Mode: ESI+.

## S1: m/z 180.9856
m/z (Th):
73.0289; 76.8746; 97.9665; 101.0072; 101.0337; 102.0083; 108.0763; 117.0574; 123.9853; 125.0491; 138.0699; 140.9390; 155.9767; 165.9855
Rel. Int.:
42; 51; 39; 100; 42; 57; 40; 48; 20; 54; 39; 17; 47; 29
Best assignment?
Likely 5-amino-1,3,4-thiadiazole-2-sulfonamide, Nc1nnc(S(N)(=O)=O)s1 (C2H4N4O2S2, [M+H]+). Much of the strong signal is not assigned to this ion. Retention time: 0.9 min.

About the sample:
Mass spectrometer: maXis
Preparation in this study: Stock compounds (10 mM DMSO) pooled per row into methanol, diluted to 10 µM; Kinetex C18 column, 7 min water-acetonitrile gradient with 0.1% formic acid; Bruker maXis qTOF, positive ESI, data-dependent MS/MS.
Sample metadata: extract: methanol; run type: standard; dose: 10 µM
Title: NIH Pharmacologically Active Library
